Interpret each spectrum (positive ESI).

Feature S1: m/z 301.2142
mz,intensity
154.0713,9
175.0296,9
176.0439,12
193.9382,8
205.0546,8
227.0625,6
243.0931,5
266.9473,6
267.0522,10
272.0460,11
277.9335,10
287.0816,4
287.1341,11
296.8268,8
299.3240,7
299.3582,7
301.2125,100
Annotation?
Ion formula C18H30NaO2+; adduct and structure open. Another ion of the same compound would help confirm this. Elutes at 537 s.

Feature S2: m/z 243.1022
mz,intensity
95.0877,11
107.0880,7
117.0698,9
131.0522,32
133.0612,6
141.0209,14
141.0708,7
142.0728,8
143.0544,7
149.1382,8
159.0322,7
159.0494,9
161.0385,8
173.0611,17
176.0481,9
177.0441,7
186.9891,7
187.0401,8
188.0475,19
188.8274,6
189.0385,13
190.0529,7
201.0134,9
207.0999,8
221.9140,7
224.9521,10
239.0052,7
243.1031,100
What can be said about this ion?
Tentative composition C15H15O3+. Elutes at 528 s.

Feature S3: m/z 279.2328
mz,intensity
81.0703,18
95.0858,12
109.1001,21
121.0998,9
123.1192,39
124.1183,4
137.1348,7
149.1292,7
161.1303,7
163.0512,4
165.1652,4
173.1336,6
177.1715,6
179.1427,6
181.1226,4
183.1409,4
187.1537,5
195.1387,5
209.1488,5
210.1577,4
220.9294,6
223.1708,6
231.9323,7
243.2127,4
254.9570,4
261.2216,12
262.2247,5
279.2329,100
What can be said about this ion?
Ion formula C18H31O2+; adduct and structure open. A better scan would help confirm this. Elutes at 539 s.

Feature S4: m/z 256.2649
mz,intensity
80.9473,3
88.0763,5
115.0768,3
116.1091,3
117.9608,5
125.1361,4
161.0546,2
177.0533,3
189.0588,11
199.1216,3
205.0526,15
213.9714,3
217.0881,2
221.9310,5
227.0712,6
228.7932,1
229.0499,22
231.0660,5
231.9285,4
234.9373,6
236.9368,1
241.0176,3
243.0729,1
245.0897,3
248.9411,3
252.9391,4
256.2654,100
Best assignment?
Tentative composition C16H34NO+. A better scan would help confirm this. Elutes at 546 s.

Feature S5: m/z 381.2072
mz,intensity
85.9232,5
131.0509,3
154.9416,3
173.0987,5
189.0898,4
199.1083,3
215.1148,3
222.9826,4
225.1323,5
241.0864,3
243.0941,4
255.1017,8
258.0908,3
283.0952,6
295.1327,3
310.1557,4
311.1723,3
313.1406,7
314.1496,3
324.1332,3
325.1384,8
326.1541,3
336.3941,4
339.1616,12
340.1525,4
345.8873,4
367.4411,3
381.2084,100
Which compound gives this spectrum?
Tentative composition C24H29O4+. A better scan would help confirm this. Elutes at 530 s.

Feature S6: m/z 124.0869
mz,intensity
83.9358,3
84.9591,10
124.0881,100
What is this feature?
Tentative composition C6H10N3+. A better scan would help confirm this. Elutes at 526 s.

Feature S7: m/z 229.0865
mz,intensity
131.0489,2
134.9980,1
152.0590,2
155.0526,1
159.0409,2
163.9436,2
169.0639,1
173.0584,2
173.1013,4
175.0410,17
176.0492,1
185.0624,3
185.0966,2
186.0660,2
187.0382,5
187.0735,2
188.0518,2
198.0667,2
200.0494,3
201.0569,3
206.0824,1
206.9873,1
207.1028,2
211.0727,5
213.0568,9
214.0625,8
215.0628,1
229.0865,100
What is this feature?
Ion formula C14H13O3+; adduct and structure open. A better scan would help confirm this. Elutes at 524 s.

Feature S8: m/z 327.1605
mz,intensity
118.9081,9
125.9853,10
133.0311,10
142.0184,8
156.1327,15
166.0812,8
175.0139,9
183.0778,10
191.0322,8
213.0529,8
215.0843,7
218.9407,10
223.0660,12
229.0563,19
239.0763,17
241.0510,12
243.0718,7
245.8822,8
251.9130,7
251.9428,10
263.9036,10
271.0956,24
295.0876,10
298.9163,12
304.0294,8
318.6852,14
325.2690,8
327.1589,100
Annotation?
Ion formula C20H23O4+; adduct and structure open. A better scan would help confirm this. Elutes at 546 s.

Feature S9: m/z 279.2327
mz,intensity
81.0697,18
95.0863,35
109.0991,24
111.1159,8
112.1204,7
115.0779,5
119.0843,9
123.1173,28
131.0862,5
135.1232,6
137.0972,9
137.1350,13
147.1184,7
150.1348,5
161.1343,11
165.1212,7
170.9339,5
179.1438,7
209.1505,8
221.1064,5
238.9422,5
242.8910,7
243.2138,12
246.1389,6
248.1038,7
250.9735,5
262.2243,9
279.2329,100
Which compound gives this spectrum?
Ion formula C18H31O2+; adduct and structure open. Elutes at 537 s.

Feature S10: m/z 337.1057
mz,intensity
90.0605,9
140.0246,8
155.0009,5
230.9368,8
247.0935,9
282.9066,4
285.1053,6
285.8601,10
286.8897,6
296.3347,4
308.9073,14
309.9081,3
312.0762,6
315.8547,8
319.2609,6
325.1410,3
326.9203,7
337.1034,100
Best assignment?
Tentative composition C18H18NaO5+. A better scan would help confirm this. Elutes at 531 s.

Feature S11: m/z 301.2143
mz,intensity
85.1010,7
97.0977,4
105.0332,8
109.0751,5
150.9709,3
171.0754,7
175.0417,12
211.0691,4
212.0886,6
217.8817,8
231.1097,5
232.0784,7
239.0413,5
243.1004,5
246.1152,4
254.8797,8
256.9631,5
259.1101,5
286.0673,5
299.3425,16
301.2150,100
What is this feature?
Ion formula C18H30NaO2+; adduct and structure open. Another ion of the same compound would help confirm this. Elutes at 538 s.

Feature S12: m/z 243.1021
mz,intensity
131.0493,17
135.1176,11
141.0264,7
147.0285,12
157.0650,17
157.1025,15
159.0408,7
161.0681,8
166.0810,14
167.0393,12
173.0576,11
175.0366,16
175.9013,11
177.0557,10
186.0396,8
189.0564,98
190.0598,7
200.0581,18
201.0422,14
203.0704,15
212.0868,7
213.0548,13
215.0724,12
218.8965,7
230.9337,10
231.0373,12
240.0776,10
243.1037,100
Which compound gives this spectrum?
Losses from the precursor: C3H2O3 to 157.1025. Low-mass fragments fit 135.1176 C10H15+. Formula: undetermined. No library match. Elutes at 527 s.

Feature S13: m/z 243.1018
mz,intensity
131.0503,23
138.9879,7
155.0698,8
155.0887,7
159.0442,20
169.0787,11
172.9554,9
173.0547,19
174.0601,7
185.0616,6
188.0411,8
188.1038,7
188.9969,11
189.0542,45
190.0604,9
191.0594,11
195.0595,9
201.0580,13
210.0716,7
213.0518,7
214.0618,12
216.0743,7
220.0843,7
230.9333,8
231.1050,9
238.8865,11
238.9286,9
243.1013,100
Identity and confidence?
Ion formula C15H15O3+; adduct and structure open. Elutes at 529 s.

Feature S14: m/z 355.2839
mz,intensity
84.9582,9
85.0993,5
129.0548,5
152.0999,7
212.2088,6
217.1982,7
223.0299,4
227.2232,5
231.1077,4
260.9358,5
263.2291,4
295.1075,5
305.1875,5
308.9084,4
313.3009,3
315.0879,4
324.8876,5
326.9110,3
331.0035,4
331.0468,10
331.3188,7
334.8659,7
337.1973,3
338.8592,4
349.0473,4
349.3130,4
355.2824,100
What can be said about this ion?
Tentative composition C21H39O4+. A better scan would help confirm this. Elutes at 532 s.

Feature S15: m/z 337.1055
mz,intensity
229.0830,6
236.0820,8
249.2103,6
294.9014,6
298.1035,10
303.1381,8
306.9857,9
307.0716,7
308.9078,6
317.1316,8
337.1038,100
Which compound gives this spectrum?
Tentative composition C18H18NaO5+. A better scan would help confirm this. Elutes at 528 s.

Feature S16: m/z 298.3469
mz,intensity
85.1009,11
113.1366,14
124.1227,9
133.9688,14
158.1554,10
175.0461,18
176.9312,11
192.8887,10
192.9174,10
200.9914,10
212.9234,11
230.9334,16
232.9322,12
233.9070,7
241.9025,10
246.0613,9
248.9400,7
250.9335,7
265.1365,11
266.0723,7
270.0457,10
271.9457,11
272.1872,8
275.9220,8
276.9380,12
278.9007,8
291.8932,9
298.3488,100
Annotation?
Tentative composition C20H44N+. Some main peaks are unassigned, so the spectrum may be mixed. Elutes at 544 s.

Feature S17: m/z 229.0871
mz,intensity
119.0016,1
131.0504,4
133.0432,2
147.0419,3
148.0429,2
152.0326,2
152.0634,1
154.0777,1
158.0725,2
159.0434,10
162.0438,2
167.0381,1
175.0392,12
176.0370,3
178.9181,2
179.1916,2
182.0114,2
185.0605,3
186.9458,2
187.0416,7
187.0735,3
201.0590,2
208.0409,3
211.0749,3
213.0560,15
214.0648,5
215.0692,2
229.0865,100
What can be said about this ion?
C14H13O3+; most likely C14H12O3 as [M+H]+. No structure assigned. A better scan would help confirm this. Estimated probability 0.80. Elutes at 525 s.
Peaks:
- 131.0504 = C9H7O+ (loss of C5H6O2)
- 159.0434 = C10H7O2+ (loss of C4H6O)
- 175.0392 = C10H7O3+ (loss of C4H6)
- 185.0605 = C12H9O2+ (loss of C2H4O)
- 187.0735 = C12H11O2+ (loss of C2H2O)
- 211.0749 = C14H11O2+ (loss of H2O)
- 213.0560 = C13H9O3+ (loss of CH4)
- 229.0865 = C14H13O3+ (precursor)
Chance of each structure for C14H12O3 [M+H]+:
- Seselin, CC1(C)C=Cc2c(ccc3ccc(=O)oc23)O1: 0.08
- angenomalin, C=C(C)C1Cc2c(ccc3ccc(=O)oc23)O1: 0.07
- something else: 0.85

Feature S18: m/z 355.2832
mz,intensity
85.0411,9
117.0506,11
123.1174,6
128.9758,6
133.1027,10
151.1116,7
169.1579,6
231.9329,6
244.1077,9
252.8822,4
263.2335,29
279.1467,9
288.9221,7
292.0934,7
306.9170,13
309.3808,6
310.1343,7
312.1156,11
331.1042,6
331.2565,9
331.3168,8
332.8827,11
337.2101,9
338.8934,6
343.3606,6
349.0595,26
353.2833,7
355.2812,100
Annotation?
Ion formula C21H39O4+; adduct and structure open. A better scan would help confirm this. Some main peaks are unassigned, so the spectrum may be mixed. Elutes at 534 s.

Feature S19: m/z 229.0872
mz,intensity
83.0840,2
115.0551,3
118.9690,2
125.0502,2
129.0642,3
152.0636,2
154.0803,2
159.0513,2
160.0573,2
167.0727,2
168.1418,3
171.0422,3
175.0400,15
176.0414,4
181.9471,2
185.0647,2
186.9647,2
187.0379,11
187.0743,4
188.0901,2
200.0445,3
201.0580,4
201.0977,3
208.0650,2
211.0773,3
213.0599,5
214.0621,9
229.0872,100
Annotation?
Tentative composition C14H13O3+. Elutes at 526 s.

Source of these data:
Source: Citrus sinensis
Acquired on: maXis 4G
Preparation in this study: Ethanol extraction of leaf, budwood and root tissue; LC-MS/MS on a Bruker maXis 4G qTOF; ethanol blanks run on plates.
Run details: strain: Parson Brown scion; material: Leaf; disease rating: 4; setting: orchard grove; extract: ethanol; genotype: rootstock Sour Orange; health: Sick
Study: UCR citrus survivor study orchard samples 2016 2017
